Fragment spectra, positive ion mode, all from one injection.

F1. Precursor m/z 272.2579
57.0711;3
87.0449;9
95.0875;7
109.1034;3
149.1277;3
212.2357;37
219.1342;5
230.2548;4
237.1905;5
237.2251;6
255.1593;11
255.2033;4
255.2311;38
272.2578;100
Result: Neutral losses: NH3 to 255.2311, C2H4O2 to 212.2357. The ion is C16H34NO2+. This scan alone may not settle the call. Eluted at 70 s.

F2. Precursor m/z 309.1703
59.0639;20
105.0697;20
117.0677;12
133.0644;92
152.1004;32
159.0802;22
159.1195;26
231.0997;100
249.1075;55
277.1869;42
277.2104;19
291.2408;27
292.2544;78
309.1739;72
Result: Small ions: 105.0697 C8H9+. Eluted at 71 s.

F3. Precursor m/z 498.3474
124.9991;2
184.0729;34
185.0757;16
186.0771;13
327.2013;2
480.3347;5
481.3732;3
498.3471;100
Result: Neutral losses: H2O to 480.3347. The ion is C24H51NO7P+. The selected precursor is its M+2 isotope peak. Eluted at 84 s.

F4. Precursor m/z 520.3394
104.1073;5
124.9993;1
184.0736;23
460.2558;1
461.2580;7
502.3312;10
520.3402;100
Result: A weak lead: LPC 18:2, C26H50NO7P, [M+H]+. (p = 0.57). Eluted at 86 s.

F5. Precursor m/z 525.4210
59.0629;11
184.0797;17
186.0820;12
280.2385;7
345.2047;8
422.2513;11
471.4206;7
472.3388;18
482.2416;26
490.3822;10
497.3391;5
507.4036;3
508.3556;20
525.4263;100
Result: Neutral losses: H2O + NH3 to 490.3822. Eluted at 86 s.

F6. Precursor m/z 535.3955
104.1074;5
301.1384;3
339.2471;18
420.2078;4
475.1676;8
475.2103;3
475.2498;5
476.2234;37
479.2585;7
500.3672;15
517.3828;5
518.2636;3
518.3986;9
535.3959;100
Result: Neutral losses: H2O to 517.3828. Small ions: 104.1074 C5H14NO+. Eluted at 87 s.

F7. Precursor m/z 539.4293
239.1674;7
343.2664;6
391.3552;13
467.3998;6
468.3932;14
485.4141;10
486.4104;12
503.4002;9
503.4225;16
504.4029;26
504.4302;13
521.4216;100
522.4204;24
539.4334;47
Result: Ion formula probably C32H59O6+. This scan alone may not settle the call. (p = 0.73). Eluted at 87 s.

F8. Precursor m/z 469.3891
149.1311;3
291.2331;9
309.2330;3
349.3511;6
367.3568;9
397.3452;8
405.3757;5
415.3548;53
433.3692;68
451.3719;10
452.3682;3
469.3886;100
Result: Neutral losses: 2 H2O to 433.3692, 3 H2O to 415.3548. Main product ions: 433.3692 C28H49O3+, 415.3548 C28H47O2+, 397.3452 C28H45O+, 367.3568 C24H47O2+. C28H53O5+; most likely C28H52O5 as [M+H]+. No structure assigned. (p = 0.85). Eluted at 88 s.

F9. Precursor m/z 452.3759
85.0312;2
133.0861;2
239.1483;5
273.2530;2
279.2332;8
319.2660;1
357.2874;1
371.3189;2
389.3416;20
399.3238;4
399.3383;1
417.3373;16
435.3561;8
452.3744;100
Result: Neutral losses: H2O + NH3 to 417.3373. Fragment formulas: 417.3373 C27H45O3+, 389.3416 C26H45O2+. C27H50NO4+; most likely C27H46O4 as [M+NH4]+. No structure assigned. (p = 0.80). Eluted at 103 s.
Possible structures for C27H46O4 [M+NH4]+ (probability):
  CC(C)CCCC(C)C1CCC2C3CC(=O)OC(C)(CCCCC(=O)O)C3CCC12C: 0.17
  CC(C)CCCC(C)C1CCC2C(CC(=O)O)C(C3(C)CCC(O)CC3=O)CCC12C: 0.11
  not listed: 0.72

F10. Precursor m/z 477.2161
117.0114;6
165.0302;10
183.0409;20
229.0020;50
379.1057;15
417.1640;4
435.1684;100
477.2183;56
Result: Neutral losses: C3H6 to 435.1684. Peaks explained: 435.1684 C19H33O7P2+, 379.1057 C15H25O7P2+, 229.0020 C5H11O6P2+. Ion formula probably C22H39O7P2+. (p = 0.74). Eluted at 103 s.

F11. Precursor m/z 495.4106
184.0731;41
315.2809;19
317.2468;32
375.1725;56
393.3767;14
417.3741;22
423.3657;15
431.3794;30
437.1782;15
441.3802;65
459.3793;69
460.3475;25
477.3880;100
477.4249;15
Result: Neutral losses: 3 H2O to 441.3802. Eluted at 104 s.

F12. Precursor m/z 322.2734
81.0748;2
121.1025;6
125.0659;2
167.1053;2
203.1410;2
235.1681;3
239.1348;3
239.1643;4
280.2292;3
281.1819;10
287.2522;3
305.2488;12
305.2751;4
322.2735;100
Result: The ion is C20H36NO2+. Eluted at 108 s.

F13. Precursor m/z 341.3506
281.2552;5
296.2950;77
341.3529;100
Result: Ion formula probably C21H45N2O+. This scan alone may not settle the call. (p = 0.62). Eluted at 118 s.
Possible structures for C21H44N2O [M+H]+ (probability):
  N-[3-(dimethylamino)propyl]hexadecanamide, CCCCCCCCCCCCCCCC(=O)NCCCN(C)C: 0.25
  not listed: 0.75

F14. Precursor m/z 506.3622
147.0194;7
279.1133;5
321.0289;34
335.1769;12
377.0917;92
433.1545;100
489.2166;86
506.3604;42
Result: Ion formula probably C26H53NO6P+. Some main peaks are unassigned, so the spectrum may be mixed. Eluted at 119 s.

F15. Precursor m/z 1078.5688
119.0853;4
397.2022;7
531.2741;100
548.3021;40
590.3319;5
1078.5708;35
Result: Ion formula probably C66H80NO12+. This ion alone may not settle the call. Some main peaks are unassigned, so the spectrum may be mixed. Eluted at 125 s.

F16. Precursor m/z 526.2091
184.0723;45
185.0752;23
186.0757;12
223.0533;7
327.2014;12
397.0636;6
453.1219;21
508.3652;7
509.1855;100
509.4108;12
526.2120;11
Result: Unknown. Eluted at 127 s.

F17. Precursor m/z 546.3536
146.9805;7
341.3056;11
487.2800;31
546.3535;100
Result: Neutral losses: C3H9N to 487.2800. Fragment formulas: 487.2800 C23H45NaO7P+, 341.3056 C21H41O3+. Probably LPC 18:0, C26H54NO7P, as [M+Na]+. (p = 0.74). Eluted at 127 s.

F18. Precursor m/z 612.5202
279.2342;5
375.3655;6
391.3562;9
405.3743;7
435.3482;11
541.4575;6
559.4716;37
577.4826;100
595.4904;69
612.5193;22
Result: Neutral losses: NH3 to 595.4904, H2O + NH3 to 577.4826. Main product ions: 595.4904 C36H67O6+, 577.4826 C36H65O5+, 559.4716 C36H63O4+, 391.3562 C26H47O2+. C36H70NO6+; most likely C36H66O6 as [M+NH4]+. No structure assigned. (p = 0.86). Eluted at 128 s.

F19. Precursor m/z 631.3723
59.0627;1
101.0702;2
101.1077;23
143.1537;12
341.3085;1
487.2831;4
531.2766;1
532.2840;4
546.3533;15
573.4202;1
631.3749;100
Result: Small ions: 143.1537 C8H19N2+, 101.1077 C5H13N2+, 101.0702 C4H9N2O+. Eluted at 129 s.

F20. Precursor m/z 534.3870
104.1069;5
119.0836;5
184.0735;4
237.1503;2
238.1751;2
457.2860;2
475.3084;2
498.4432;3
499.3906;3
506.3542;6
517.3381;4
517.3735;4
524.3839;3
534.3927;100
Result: Neutral losses: C2H4 to 506.3542. Small ions: 104.1069 C5H14NO+. Eluted at 137 s.

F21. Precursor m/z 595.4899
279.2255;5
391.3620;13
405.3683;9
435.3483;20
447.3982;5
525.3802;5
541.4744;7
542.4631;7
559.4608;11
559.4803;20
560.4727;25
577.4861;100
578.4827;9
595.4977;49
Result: Ion formula probably C36H67O6+. This spectrum alone may not be enough to confirm it. Eluted at 139 s.

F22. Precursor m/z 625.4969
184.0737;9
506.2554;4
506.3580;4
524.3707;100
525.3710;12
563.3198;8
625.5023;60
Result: Ion formula probably C32H69N2O9+. This ion alone may not settle the call. Eluted at 139 s.

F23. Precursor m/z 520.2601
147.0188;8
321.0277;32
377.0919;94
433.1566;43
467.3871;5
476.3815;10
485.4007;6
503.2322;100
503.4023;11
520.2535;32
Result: Neutral losses: NH3 to 503.2322. Formula candidates: C33H34N3O3+ (score 0.79, explains 59%). If right, neutral C33H33N3O3, [M+H]+. Eluted at 149 s.

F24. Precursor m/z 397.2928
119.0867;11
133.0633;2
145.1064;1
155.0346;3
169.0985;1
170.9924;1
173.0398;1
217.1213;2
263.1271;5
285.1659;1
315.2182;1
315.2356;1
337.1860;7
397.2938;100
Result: The ion is C21H42NaO5+. This ion alone may not settle the call. Eluted at 151 s.

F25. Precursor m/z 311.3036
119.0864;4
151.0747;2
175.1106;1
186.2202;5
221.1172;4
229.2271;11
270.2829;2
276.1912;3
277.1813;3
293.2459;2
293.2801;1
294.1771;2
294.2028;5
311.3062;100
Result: Unassigned. Eluted at 157 s.

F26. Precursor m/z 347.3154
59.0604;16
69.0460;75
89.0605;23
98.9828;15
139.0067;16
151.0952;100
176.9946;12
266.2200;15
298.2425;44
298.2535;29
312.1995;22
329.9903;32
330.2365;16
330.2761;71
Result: Ion formula probably C20H43O4+. This scan alone may not settle the call. Eluted at 161 s.

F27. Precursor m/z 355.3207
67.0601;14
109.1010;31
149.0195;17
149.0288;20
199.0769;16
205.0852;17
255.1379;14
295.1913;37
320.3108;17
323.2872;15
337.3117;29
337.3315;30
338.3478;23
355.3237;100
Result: Small ions: 109.1010 C8H13+. Eluted at 161 s.

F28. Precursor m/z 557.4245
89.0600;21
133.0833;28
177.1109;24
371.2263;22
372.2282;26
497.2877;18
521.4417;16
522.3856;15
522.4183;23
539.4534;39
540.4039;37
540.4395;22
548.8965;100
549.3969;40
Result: Neutral losses: H2O + NH3 to 522.3856. Small ions: 89.0600 C4H9O2+. Eluted at 163 s.

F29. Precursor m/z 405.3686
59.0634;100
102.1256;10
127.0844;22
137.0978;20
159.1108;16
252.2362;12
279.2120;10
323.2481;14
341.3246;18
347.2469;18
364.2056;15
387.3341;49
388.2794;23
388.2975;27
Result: The ion is C22H49N2O4+. This ion alone may not settle the call. Eluted at 164 s.

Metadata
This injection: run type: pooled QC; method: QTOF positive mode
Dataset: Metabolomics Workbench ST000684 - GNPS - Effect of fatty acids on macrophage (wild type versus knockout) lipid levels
